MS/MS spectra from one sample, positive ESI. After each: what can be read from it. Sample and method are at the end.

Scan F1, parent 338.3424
m/z 81.0704 [78.2%](C6H9+) 83.0866 [100.0%] 85.1001 [38.1%] 95.0858 [99.5%](C7H11+) 97.0650 [50.1%](C6H9O+) 97.1021 [90.9%](C7H13+) 111.0826 [51.3%] 114.0927 [41.1%] 128.1075 [39.2%](C7H14NO+) 135.1154 [43.7%]
Ion formula C22H44NO+; adduct and structure open. Class: Fatty Acyls. (p = 1.00). tR 367 s.

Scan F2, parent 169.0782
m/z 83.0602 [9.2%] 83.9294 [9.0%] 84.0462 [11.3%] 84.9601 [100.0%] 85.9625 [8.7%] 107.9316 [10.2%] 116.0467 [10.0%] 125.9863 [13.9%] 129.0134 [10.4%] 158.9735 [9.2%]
Fragments with one fitting formula: 83.0602 C4H7N2+. Formula: undetermined. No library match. tR 114 s.

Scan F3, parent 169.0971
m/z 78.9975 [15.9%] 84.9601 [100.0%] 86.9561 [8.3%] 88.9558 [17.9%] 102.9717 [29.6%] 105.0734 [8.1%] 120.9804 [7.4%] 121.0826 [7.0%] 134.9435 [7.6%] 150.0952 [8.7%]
Ion formula probably C8H13N2O2+. This scan alone may not settle the call. Much of the strong signal is not assigned to this ion. tR 166 s.

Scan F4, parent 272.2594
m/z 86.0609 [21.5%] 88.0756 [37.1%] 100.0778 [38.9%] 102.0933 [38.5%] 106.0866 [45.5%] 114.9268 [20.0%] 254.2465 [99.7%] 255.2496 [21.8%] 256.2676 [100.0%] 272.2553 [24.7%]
Ion formula probably C16H34NO2+. Much of the strong signal is not assigned to this ion. tR 269 s.

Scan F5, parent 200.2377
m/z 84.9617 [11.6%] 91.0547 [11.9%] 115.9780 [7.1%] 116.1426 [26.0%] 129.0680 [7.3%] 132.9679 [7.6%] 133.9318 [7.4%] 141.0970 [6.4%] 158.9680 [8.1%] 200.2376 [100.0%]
Ion formula probably C13H30N+. tR 228 s.

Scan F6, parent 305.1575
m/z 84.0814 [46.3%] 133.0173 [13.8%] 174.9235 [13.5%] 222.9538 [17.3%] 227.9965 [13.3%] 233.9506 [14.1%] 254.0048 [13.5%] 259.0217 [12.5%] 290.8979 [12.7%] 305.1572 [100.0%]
Fragments with one fitting formula: 84.0814 C5H10N+. Formula: undetermined. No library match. tR 142 s.

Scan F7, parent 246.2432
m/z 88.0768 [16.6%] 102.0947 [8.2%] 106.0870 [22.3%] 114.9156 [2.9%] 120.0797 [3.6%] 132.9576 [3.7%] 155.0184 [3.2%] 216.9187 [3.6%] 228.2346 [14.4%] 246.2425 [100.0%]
C14H32NO2+; most likely C14H31NO2 as [M+H]+. No structure assigned. tR 217 s.

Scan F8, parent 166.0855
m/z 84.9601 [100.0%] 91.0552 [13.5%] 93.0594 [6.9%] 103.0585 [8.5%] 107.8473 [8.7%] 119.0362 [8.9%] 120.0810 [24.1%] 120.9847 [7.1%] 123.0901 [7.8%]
Ion formula probably C9H12NO2+. Much of the strong signal is not assigned to this ion. tR 298 s.

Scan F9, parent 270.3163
m/z 85.1034 [1.5%] 102.1273 [3.5%](C6H16N+) 115.1308 [1.2%] 166.9373 [0.8%] 184.2072 [1.5%] 186.2216 [28.2%](C12H28N+ loss of C6H12) 187.2239 [2.5%] 228.8952 [0.8%] 237.1251 [0.9%] 270.3156 [100.0%](precursor)
Ion formula C18H40N+; adduct and structure open. This scan alone may not settle the call. (p = 0.97). tR 322 s.

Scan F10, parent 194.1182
m/z 77.0376 [2.8%] 79.0572 [2.1%] 105.0436 [2.4%] 107.0495 [53.6%](C7H7O+ loss of C4H9NO) 116.0308 [2.6%] 135.0446 [100.0%](C8H7O2+ loss of C3H9N) 136.0490 [18.3%] 194.1178 [11.3%](precursor)
Ion formula C11H16NO2+; adduct and structure open. This scan alone may not settle the call. (p = 0.97). tR 133 s.

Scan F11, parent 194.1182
m/z 107.0503 [74.0%] 108.0508 [6.7%] 117.9362 [6.7%] 124.0880 [7.8%] 131.0014 [7.4%] 131.9987 [8.2%] 133.9892 [8.5%] 135.0444 [100.0%](C8H7O2+ loss of C3H9N) 136.0489 [10.2%] 148.0878 [10.8%](C10H12O+•)
Ion formula C11H16NO2+; adduct and structure open. This scan alone may not settle the call. (p = 0.98). tR 235 s.
Chance of each structure for C11H16NO2 [M]+: 0.24 (4-carboxyphenyl)methyl-trimethylazanium, C[N+](C)(C)Cc1ccc(C(=O)O)cc1; 0.76 not listed

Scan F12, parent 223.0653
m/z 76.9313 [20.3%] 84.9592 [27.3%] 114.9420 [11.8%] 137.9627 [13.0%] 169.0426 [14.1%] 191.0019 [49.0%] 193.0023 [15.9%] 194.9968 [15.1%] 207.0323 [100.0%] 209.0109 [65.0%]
Ion formula probably C9H19S3+. This scan alone may not settle the call. Much of the strong signal is not assigned to this ion. tR 273 s.

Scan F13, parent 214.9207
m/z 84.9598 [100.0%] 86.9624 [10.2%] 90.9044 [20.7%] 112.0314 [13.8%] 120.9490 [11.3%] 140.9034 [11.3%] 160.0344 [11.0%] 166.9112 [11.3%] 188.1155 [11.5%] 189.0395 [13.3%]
Likely inorganic or metal-containing ion. (p = 0.65). tR 111 s.

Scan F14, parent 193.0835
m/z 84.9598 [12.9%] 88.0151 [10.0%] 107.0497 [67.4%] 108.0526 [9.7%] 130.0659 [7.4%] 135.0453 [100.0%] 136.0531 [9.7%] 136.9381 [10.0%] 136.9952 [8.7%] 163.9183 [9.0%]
Ion formula probably C7H9N6O+. Another ion of the same compound would help confirm this. Much of the strong signal is not assigned to this ion. tR 167 s.

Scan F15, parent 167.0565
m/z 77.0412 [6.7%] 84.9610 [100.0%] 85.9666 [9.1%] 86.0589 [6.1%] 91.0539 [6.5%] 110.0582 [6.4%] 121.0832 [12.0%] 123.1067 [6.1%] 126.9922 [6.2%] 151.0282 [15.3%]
Ion formula probably C6H15OS2+. Another ion of the same compound would help confirm this. Much of the strong signal is not assigned to this ion. tR 173 s.

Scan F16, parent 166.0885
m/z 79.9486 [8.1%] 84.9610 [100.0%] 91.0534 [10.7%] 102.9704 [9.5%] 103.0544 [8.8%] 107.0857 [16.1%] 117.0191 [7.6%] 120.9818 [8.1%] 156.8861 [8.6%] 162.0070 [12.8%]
Formula: undetermined. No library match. tR 251 s.

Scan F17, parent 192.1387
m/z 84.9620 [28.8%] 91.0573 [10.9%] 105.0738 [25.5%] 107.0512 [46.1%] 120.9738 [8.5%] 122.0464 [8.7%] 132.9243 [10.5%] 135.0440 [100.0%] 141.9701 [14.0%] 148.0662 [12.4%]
Ion formula probably C12H18NO+. Much of the strong signal is not assigned to this ion. tR 139 s.

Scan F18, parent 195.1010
m/z 79.0532 [6.0%] 91.0543 [16.0%](C7H7+) 95.0482 [23.3%](C6H7O+) 107.0506 [52.0%] 109.9616 [4.3%] 121.0294 [13.3%](C7H5O2+ loss of C4H10O) 129.0391 [5.2%] 135.0443 [100.0%](C8H7O2+ loss of C3H8O) 136.9693 [4.9%] 149.0597 [21.4%](C9H9O2+ loss of C2H6O)
C11H15O3+; most likely C11H14O3 as [M+H]+. No structure assigned. This scan alone may not settle the call. (p = 0.91). tR 333 s.
Chance of each structure for C11H14O3 [M+H]+: 0.16 Ethyl 4-ethoxybenzoate, CCOC(=O)c1ccc(OCC)cc1; 0.03 1-(4-ethoxyphenyl)-2-methoxyethanone, CCOc1ccc(C(=O)COC)cc1; 0.81 not listed

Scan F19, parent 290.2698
m/z 88.0763 [11.4%](C4H10NO+) 98.9907 [8.9%] 112.0753 [7.0%](C6H10NO+) 119.0071 [8.0%] 135.9953 [7.4%] 234.9742 [9.4%] 242.2482 [100.0%](C15H32NO+ loss of CH4O2) 243.2525 [12.0%] 267.1072 [6.9%] 290.2662 [16.4%](precursor)
Ion formula C16H36NO3+; adduct and structure open. This scan alone may not settle the call. (p = 0.95). tR 266 s.

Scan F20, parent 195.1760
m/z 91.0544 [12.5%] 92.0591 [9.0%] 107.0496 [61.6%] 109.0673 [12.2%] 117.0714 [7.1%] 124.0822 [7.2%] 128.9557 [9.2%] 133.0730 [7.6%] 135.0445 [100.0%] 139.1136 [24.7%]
C13H23O+; most likely C13H22O as [M+H]+. No structure assigned. Much of the strong signal is not assigned to this ion. tR 368 s.

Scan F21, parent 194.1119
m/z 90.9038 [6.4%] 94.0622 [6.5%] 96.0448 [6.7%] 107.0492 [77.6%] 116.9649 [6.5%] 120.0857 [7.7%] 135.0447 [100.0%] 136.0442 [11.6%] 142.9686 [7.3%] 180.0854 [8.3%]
Formula: undetermined. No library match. tR 96 s.

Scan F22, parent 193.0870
m/z 82.9197 [6.4%] 106.0772 [7.6%] 107.0493 [57.6%](C7H7O+ loss of C4H6O2) 108.0547 [19.7%] 124.0105 [6.6%] 135.0439 [100.0%](C8H7O2+ loss of C3H6O) 136.0488 [12.8%] 145.9771 [8.8%] 155.0184 [8.1%] 183.0249 [7.9%]
Ion formula C11H13O3+; adduct and structure open. This scan alone may not settle the call. (p = 0.92). tR 159 s.
Chance of each structure for C11H12O3 [M+H]+: 0.22 Piperonyl acetone, CC(=O)CCc1ccc2c(c1)OCO2; 0.03 2,2-dimethyl-4H-1,3-benzodioxine-6-carbaldehyde, CC1(C)OCc2cc(C=O)ccc2O1; 0.03 2,2-dimethyl-5-phenyl-1,3-dioxolan-4-one, CC1(C)OC(=O)C(c2ccccc2)O1; 0.72 not listed

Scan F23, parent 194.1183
m/z 90.9051 [10.3%] 98.0615 [9.0%] 98.9717 [10.8%] 107.0493 [91.0%](C7H7O+ loss of C4H9NO) 135.0446 [100.0%](C8H7O2+ loss of C3H9N) 152.9469 [9.0%] 153.9485 [13.0%] 154.0771 [10.1%] 169.1326 [12.6%] 179.9674 [10.1%]
Ion formula C11H16NO2+; adduct and structure open. This scan alone may not settle the call. (p = 0.98). tR 92 s.

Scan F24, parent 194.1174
m/z 84.9607 [13.2%] 96.9948 [6.4%] 107.0495 [94.4%](C7H7O+ loss of C4H9NO) 118.9498 [7.5%] 135.0438 [100.0%](C8H7O2+ loss of C3H9N) 136.0442 [9.9%] 166.9091 [6.2%] 170.9626 [5.9%] 172.9558 [5.5%] 175.0686 [6.6%]
Ion formula probably C11H16NO2+. This scan alone may not settle the call. (p = 0.90). tR 211 s.

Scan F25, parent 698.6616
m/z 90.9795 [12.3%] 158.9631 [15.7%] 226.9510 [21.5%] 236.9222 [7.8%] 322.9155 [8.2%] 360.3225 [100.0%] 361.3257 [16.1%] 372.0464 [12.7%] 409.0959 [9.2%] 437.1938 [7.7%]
Ion formula probably C43H88NO5+. This scan alone may not settle the call. (p = 0.62). tR 365 s.

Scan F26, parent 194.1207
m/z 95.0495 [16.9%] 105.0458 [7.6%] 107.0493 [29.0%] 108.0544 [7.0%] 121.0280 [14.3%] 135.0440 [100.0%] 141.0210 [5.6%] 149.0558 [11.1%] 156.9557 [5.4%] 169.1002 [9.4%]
Formula: undetermined. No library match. tR 329 s.

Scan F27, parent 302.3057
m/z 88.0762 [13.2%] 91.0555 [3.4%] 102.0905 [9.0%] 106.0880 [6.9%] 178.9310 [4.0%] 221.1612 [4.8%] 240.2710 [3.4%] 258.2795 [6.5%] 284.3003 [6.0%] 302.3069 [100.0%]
Ion formula C18H40NO2+; adduct and structure open. tR 303 s.

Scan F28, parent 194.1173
m/z 79.0540 [7.2%](C6H7+) 97.9925 [8.9%] 98.0627 [8.0%] 107.0489 [50.2%](C7H7O+ loss of C4H9NO) 109.0641 [8.0%](C7H9O+ loss of C4H7NO) 135.0439 [100.0%](C8H7O2+ loss of C3H9N) 137.0428 [7.9%] 141.0290 [12.8%] 154.9698 [7.2%] 167.0383 [11.9%]
Ion formula C11H16NO2+; adduct and structure open. This scan alone may not settle the call. (p = 0.97). tR 277 s.

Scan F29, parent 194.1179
m/z 81.0718 [9.5%] 93.0369 [9.3%] 105.0327 [8.9%](C7H5O+ loss of C4H11NO) 107.0497 [36.7%](C7H7O+ loss of C4H9NO) 121.0919 [8.3%] 134.9364 [7.3%] 135.0447 [100.0%](C8H7O2+ loss of C3H9N) 136.0484 [14.7%] 136.9320 [8.1%] 147.0949 [8.3%]
Ion formula C11H16NO2+; adduct and structure open. This scan alone may not settle the call. (p = 0.98). tR 179 s.
Chance of each structure: 0.13 (4-carboxyphenyl)methyl-trimethylazanium, C[N+](C)(C)Cc1ccc(C(=O)O)cc1 as [M]+; 0.03 2-phenyl-2-(trimethylazaniumyl)acetate, C[N+](C)(C)C(C(=O)[O-])c1ccccc1 as [M+H]+; 0.03 C[N+](C)(C)CC(=O)c1ccc(O)cc1 as [M]+ (in silico); 0.81 not listed

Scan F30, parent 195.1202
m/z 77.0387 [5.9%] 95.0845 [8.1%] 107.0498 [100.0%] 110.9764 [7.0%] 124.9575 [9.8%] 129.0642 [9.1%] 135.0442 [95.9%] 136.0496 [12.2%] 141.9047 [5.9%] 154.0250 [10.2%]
Ion formula C11H16NO2+; adduct and structure open. The selected precursor is its M+1 isotope peak. (p = 0.90). tR 305 s.

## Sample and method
Mass spectrometer: maXis
Sample: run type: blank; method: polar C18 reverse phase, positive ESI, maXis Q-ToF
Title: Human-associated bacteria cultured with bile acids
